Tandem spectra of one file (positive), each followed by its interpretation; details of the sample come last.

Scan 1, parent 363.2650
strong (>30%): 257.226 [C19H29+ loss of C2H6N2O3] 201.164 [C15H21+ loss of C6H14N2O3]
medium (5-30%): 303.231 [C20H31O2+ loss of CH4N2O] 258.231 259.243 [C19H31+ loss of C2H4N2O3] 325.215 285.223 202.166 286.224 267.213
weak (<5%): 227.178 304.240 229.157 177.164 [C13H21+ loss of C8H14N2O3] 284.290 229.196 [C17H25+ loss of C4H10N2O3]
-> Tentative composition C21H35N2O3+. A better scan would help confirm this. tR 7.8 min.

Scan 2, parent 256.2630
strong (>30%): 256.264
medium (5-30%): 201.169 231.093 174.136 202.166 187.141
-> Tentative composition C16H34NO+. tR 7.8 min.

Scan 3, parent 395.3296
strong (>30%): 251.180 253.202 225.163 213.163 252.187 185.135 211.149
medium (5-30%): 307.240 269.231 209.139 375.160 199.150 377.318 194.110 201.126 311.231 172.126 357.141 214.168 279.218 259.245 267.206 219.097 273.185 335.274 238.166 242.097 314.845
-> Tentative composition C28H43O+. Some main peaks are unassigned, so the spectrum may be mixed. tR 7.8 min.

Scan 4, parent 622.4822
strong (>30%): 303.232 [C20H31O2+] 257.226 [C19H29+]
medium (5-30%): 304.236 285.223 325.213 258.228 201.164 [C15H21+]
weak (<5%): 305.242
-> The ion is C40H64NO4+. A better scan would help confirm this. tR 7.8 min.

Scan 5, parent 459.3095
strong (>30%): 315.232 [C21H31O2+ loss of C7H12O3] 219.211 [C16H27+] 191.107 [C12H15O2+] 245.153 [C16H21O2+]
medium (5-30%): 207.006 290.088 208.009 316.236 272.057 289.083 179.991 256.098 231.137 [C15H19O2+] 185.129 227.139 180.998 203.108 208.998 273.061 259.174 201.167 291.078 255.092
weak (<5%): 213.169 246.154 213.128 [C15H17O+] 297.219 269.225 [C20H29+ loss of C8H14O5]
-> Tentative composition C28H43O5+. tR 8.0 min.
Ranked candidates for C28H42O5 [M+H]+: 34% Chaxine B, CC(C)C(C)C=CC(C)C1CCC2C(=CC(=O)OC3(C)CCC(O)CC3=O)C(=O)CCC21C; 7% CC(C)C(C)C=CC(C)C1CCC2C(=CC(=O)OC3CCC(C)(O)C(=O)C3)C(=O)CCC21C; 59% other

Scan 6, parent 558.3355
strong (>30%): 239.143 [C17H19O+] 343.205 [C25H27O+]
medium (5-30%): 240.149 344.206 265.153
weak (<5%): 271.166
-> Tentative composition C39H44NO2+. tR 8.1 min.

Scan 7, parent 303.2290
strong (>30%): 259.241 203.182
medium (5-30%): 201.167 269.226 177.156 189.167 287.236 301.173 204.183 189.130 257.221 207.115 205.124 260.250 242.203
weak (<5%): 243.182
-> The ion is C18H32NaO2+. This ion alone may not settle the call. tR 8.1 min.

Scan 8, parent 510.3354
strong (>30%): 239.143 [C17H19O+] 295.207 [C21H27O+]
medium (5-30%): 296.208 479.316 [C34H41NO+•] 461.300 480.318 240.143 353.251
weak (<5%): 195.055 214.099 183.078 192.150 469.335 211.110
-> Likely formula C35H40O2 ([M+NH4]+, ion C35H44NO2+). A better scan would help confirm this. tR 8.1 min.

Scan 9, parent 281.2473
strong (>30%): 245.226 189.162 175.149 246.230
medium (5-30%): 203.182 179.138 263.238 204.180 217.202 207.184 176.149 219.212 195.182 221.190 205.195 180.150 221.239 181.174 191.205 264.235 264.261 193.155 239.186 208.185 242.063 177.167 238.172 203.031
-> Likely formula C18H32O2 ([M+H]+, ion C18H33O2+). Some main peaks are unassigned, so the spectrum may be mixed. tR 8.1 min.

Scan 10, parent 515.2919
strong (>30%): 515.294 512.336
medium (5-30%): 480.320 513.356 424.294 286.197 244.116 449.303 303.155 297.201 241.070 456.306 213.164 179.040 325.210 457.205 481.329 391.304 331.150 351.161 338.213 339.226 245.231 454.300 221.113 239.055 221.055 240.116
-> Tentative composition C35H40NaO2+. This ion alone may not settle the call. Some main peaks are unassigned, so the spectrum may be mixed. tR 8.1 min.

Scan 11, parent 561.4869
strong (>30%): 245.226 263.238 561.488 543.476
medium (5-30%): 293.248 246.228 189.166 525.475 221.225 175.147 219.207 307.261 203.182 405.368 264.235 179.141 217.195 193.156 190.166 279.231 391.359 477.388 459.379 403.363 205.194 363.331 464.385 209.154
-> The ion is C36H65O4+. A better scan would help confirm this. tR 8.1 min.

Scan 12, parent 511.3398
strong (>30%): 239.144 [C17H19O+] 191.142 [C13H19O+] 343.203 295.206 [C21H27O+] 511.340 [precursor]
medium (5-30%): 479.312 [C29H44NaO4+ loss of CH4O] 461.293 240.144 296.208 238.146 287.143 200.130 192.146 423.285 [C26H40NaO3+ loss of C4H8O2] 225.128 [C16H17O+] 344.213 193.153 266.137 217.163 342.264 208.005 399.194 509.321 301.271 373.238 [C23H33O4+ loss of C7H15NaO]
weak (<5%): 230.175 213.121 341.213
-> Tentative composition C30H48NaO5+. A better scan would help confirm this. tR 8.1 min.

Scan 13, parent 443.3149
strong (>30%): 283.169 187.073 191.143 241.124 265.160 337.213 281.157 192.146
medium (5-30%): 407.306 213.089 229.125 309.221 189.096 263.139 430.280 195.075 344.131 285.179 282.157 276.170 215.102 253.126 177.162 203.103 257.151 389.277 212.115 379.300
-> The ion is C28H43O4+. Some main peaks are unassigned, so the spectrum may be mixed. tR 8.2 min.

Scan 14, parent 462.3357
strong (>30%): 295.206 [C21H27O+ loss of C10H17NO] 191.142 [C13H19O+] 459.308 447.285
medium (5-30%): 460.310 429.276 296.206 317.242 259.128 448.286 173.139 217.156
weak (<5%): 239.136 192.145 183.095 260.139 229.157 318.248 183.116 [C14H15+]
-> Likely formula C31H40O2 ([M+NH4]+, ion C31H44NO2+). tR 8.2 min.

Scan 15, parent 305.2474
strong (>30%): 259.242 [C19H31+ loss of CH2O2]
medium (5-30%): 203.179 [C15H23+ loss of C5H10O2] 260.244 177.161 189.164 [C14H21+ loss of C6H12O2] 287.241 175.151 217.191 201.164 [C15H21+ loss of C5H12O2] 269.226 [C20H29+ loss of 2 H2O]
weak (<5%): 257.229 288.244 235.178 185.132
-> The ion is C20H33O2+. A better scan would help confirm this. tR 8.2 min.
Ranked candidates for C20H32O2 [M+H]+: 10% 8(14)-Abietenic acid, CC(C)C1C=C2CCC3C(C)(C(=O)O)CCCC3(C)C2CC1; 5% 8-Abietenic acid, CC(C)C1CCC2=C(CCC3C(C)(C(=O)O)CCCC23C)C1; 4% CCC1(C)C=C2CCC3C(C)(C(=O)O)CCCC3(C)C2CC1; 81% other

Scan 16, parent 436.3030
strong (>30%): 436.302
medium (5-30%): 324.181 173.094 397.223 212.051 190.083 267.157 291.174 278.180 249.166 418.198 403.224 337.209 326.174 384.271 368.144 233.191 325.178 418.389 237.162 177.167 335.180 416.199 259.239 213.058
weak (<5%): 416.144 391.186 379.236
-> Tentative composition C23H43NNaO5+. tR 8.2 min.

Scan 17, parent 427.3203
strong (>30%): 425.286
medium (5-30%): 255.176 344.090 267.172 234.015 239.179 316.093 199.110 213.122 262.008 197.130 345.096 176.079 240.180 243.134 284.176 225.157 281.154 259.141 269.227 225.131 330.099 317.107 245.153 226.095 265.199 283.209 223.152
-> The ion is C28H43O3+. A better scan would help confirm this. Some main peaks are unassigned, so the spectrum may be mixed. tR 8.2 min.

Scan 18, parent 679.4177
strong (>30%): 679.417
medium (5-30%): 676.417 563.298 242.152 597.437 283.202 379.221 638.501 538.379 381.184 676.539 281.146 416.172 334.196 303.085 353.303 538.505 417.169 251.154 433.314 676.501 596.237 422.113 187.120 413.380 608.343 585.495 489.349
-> The ion is C39H60NaO8+. This ion alone may not settle the call. tR 8.2 min.

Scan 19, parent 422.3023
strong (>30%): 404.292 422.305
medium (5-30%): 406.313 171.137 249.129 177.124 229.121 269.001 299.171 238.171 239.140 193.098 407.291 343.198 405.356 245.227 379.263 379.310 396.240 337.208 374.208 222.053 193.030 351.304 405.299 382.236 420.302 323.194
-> Mass differences fit H2O to 404.292. Formula candidates: C26H41NNaO2+ 0.19; C23H40N3O4+ 0.17. tR 8.3 min.

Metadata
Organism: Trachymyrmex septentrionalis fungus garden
Instrument: maXis
Method: C18 reversed phase, ESI, maXis Q-TOF
Material: fungus garden
Extract: dichloromethane/methanol
Dataset: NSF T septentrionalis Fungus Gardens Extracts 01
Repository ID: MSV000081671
